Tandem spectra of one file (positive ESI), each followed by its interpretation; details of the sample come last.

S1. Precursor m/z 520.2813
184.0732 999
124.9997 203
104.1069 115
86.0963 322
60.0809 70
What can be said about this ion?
Ranked ion formulas (unconfirmed): C28H43NO6P+ 0.52. Top candidate: [M+H]+ of C28H42NO6P. Assuming C28H43NO6P+: assigned ions: 184.0732 C5H15NO4P+, 124.9997 C2H6O4P+, 104.1069 C5H14NO+, 86.0963 C5H12N+, 60.0809 C3H10N+. tR 439 s.

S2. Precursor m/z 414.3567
414.3575 410 C24H48NO4+ (precursor)
211.8014 58
138.1302 71
119.0854 113 C9H11+
119.0647 64
91.0409 52
85.0283 999 C4H5O2+
Annotation?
Ion formula probably C24H48NO4+. Estimated probability 0.72. tR 445 s.

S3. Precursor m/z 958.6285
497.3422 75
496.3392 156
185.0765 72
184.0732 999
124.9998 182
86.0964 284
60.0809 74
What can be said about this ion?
Low-mass fragments fit 86.0964 C5H12N+, 60.0809 C3H10N+. tR 451 s.

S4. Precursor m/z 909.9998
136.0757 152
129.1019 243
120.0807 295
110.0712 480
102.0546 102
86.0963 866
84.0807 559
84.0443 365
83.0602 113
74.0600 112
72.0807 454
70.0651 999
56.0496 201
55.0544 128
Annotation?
Low-mass fragments fit 136.0757 C8H10NO+, 129.1019 C6H13N2O+, 120.0807 C8H10N+, 110.0712 C5H8N3+, 102.0546 C4H8NO2+, 86.0963 C5H12N+, 84.0807 C5H10N+, 84.0443 C4H6NO+, 83.0602 C4H7N2+, 74.0600 C3H8NO+, 72.0807 C4H10N+, 70.0651 C4H8N+, 56.0496 C3H6N+, 55.0544 C4H7+. Possible markers: 136.0757 (tyrosine immonium), 120.0807 (phenylalanine immonium), 110.0712 (histidine immonium). tR 308 s.

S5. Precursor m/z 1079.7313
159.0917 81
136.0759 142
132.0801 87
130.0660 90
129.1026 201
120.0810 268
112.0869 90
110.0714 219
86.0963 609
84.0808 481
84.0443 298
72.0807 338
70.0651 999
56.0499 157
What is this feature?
Low-mass fragments fit 159.0917 C10H11N2+, 136.0759 C8H10NO+, 132.0801 C9H10N+, 129.1026 C6H13N2O+, 120.0810 C8H10N+, 112.0869 C5H10N3+, 110.0714 C5H8N3+, 86.0963 C5H12N+, 84.0808 C5H10N+, 84.0443 C4H6NO+, 72.0807 C4H10N+, 70.0651 C4H8N+, 56.0499 C3H6N+. Possible markers: 120.0810 (phenylalanine immonium), 110.0714 (histidine immonium), 86.0963 (leucine or isoleucine immonium). tR 307 s.

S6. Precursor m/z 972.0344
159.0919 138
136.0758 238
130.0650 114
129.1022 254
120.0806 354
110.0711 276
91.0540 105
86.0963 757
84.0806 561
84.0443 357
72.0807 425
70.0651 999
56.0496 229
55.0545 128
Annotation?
Low-mass fragments fit 159.0919 C10H11N2+, 136.0758 C8H10NO+, 130.0650 C9H8N+, 129.1022 C6H13N2O+, 120.0806 C8H10N+, 110.0711 C5H8N3+, 91.0540 C7H7+, 86.0963 C5H12N+, 84.0806 C5H10N+, 84.0443 C4H6NO+, 72.0807 C4H10N+, 70.0651 C4H8N+, 56.0496 C3H6N+, 55.0545 C4H7+. Possible markers: 136.0758 (tyrosine immonium), 120.0806 (phenylalanine immonium), 110.0711 (histidine immonium). tR 306 s.

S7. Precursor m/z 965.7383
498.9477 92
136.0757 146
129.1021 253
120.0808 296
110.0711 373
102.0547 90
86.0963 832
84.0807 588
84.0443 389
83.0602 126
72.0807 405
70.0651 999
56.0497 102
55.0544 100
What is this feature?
Low-mass fragments fit 136.0757 C8H10NO+, 129.1021 C6H13N2O+, 120.0808 C8H10N+, 110.0711 C5H8N3+, 102.0547 C4H8NO2+, 86.0963 C5H12N+, 84.0807 C5H10N+, 84.0443 C4H6NO+, 83.0602 C4H7N2+, 72.0807 C4H10N+, 70.0651 C4H8N+, 56.0497 C3H6N+, 55.0544 C4H7+. Possible markers: 120.0808 (phenylalanine immonium), 110.0711 (histidine immonium), 86.0963 (leucine or isoleucine immonium). tR 307 s.

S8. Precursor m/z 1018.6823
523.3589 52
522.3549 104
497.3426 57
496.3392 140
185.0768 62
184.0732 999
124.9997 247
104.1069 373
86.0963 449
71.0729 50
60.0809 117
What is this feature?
Low-mass fragments fit 104.1069 C5H14NO+, 86.0963 C5H12N+, 60.0809 C3H10N+. Possible markers: 104.1069 (choline). tR 458 s.

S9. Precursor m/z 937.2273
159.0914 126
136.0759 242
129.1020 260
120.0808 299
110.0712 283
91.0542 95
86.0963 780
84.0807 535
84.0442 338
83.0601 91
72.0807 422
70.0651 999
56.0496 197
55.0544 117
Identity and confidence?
Low-mass fragments fit 159.0914 C10H11N2+, 136.0759 C8H10NO+, 129.1020 C6H13N2O+, 120.0808 C8H10N+, 110.0712 C5H8N3+, 91.0542 C7H7+, 86.0963 C5H12N+, 84.0807 C5H10N+, 84.0442 C4H6NO+, 83.0601 C4H7N2+, 72.0807 C4H10N+, 70.0651 C4H8N+, 56.0496 C3H6N+, 55.0544 C4H7+. Possible markers: 136.0759 (tyrosine immonium), 120.0808 (phenylalanine immonium), 110.0712 (histidine immonium). tR 306 s.

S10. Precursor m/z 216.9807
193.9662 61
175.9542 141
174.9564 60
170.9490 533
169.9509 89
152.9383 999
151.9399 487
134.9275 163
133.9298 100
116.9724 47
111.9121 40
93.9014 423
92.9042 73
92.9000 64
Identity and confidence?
Reads as inorganic or metal-containing ion. Estimated probability 0.80. tR 539 s.

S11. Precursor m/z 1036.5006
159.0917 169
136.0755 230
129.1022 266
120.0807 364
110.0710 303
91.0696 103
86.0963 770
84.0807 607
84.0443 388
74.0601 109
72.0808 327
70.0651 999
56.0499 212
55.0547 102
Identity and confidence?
Low-mass fragments fit 159.0917 C10H11N2+, 136.0755 C8H10NO+, 129.1022 C6H13N2O+, 120.0807 C8H10N+, 110.0710 C5H8N3+, 86.0963 C5H12N+, 84.0807 C5H10N+, 84.0443 C4H6NO+, 74.0601 C3H8NO+, 72.0808 C4H10N+, 70.0651 C4H8N+, 56.0499 C3H6N+, 55.0547 C4H7+. Possible markers: 159.0917 (tryptophan immonium), 136.0755 (tyrosine immonium), 120.0807 (phenylalanine immonium). tR 306 s.

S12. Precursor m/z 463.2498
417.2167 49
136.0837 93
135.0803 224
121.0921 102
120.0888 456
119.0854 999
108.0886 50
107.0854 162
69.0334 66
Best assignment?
Low-mass fragments fit 135.0803 C9H11O+, 119.0854 C9H11+, 107.0854 C8H11+, 69.0334 C4H5O+. tR 403 s.

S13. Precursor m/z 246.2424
246.2426 999 C14H32NO2+ (precursor)
169.1138 39
106.0862 58 C4H12NO2+
88.0755 148 C4H10NO+
70.0650 123 C4H8N+
57.0701 46 C4H9+
Annotation?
Composition C14H32NO2+; not identified further. Estimated probability 1.00. tR 325 s.
Chance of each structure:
  Myristic acid, CCCCCCCCCCCCCC(=O)O as [M+NH4]+ 0.30
  2-[decyl(2-hydroxyethyl)amino]ethanol, CCCCCCCCCCN(CCO)CCO as [M+H]+ 0.18
  none of these 0.52

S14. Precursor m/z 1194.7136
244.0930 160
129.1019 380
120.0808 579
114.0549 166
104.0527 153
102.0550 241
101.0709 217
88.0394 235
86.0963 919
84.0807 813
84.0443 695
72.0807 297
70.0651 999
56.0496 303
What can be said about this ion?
Low-mass fragments fit 129.1019 C6H13N2O+, 120.0808 C8H10N+, 114.0549 C5H8NO2+, 102.0550 C4H8NO2+, 101.0709 C4H9N2O+, 88.0394 C3H6NO2+, 86.0963 C5H12N+, 84.0807 C5H10N+, 84.0443 C4H6NO+, 72.0807 C4H10N+, 70.0651 C4H8N+, 56.0496 C3H6N+. Possible markers: 120.0808 (phenylalanine immonium), 86.0963 (leucine or isoleucine immonium), 84.0807 (lysine or pipecolate immonium). tR 313 s.

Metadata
Source: Mus musculus
Mass spectrometer: Q Exactive
Run details: material: cecum; genotype: Baat knockout; extract: 70% methanol
Title: BAAT knockout mouse metabolome
Tags: Mouse, bile acid, BAAT
